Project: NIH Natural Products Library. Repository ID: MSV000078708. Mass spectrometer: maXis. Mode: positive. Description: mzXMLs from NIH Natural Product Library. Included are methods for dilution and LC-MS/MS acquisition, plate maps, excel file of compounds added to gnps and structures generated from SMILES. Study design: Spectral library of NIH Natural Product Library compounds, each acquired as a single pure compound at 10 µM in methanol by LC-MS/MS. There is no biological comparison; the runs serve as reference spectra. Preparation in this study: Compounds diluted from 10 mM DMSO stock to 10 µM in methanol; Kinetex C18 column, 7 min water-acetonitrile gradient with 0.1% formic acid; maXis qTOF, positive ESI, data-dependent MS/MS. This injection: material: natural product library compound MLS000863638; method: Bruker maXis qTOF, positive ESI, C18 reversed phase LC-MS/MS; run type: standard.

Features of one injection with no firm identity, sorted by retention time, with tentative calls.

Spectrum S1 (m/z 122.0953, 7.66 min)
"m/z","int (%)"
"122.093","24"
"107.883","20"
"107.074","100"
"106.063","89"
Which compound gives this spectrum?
Likely formula C8H11N ([M+H]+, ion C8H12N+).

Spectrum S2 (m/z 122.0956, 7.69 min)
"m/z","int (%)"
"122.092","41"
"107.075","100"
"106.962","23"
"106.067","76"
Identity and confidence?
The ion is C8H12N+. A better scan would help confirm this.

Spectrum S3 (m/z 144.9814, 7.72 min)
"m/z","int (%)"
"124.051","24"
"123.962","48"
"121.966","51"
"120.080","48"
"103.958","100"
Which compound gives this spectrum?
Reads as inorganic or metal-containing ion. A better scan would help confirm this.

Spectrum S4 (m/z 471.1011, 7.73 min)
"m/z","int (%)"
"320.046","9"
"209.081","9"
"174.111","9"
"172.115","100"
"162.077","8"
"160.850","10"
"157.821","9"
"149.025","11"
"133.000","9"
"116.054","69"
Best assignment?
Unassigned.

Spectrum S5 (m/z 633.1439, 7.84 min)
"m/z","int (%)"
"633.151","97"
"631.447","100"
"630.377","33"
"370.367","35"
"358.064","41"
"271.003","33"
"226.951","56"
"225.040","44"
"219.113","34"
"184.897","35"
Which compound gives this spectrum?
Ion formula probably C27H30NaO16+. A better scan would help confirm this. Some main peaks are unassigned, so the spectrum may be mixed.

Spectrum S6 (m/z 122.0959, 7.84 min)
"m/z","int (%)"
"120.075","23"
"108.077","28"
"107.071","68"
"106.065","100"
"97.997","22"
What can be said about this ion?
[M+H]+ of C8H11N; best candidate, uncertain: N,N-Dimethylaniline, CN(C)c1ccccc1. Likely class: Pyridines and derivatives.
Fragment ions: 106.065: C7H8N+ loss of CH4
Structure candidates for C8H11N [M+H]+, most likely first: N,N-Dimethylaniline, CN(C)c1ccccc1, p=57% | 2,4,6-Trimethylpyridine, Cc1cc(C)nc(C)c1, p=5% | something else, p=38%

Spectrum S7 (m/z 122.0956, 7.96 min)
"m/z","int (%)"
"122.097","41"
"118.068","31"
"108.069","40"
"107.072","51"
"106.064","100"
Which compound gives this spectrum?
[M+H]+ of C8H11N; best candidate, uncertain: N,N-Dimethylaniline, CN(C)c1ccccc1.
Fragment ions: 106.064: C7H8N+ loss of CH4 | 122.097: C8H12N+ precursor
Structure candidates for C8H11N [M+H]+, most likely first: N,N-Dimethylaniline, CN(C)c1ccccc1, p=66% | something else, p=34%

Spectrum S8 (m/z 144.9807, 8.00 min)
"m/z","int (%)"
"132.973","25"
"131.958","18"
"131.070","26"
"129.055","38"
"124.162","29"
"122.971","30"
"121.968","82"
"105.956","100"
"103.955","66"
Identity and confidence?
Reads as inorganic or metal-containing ion. A better scan would help confirm this.
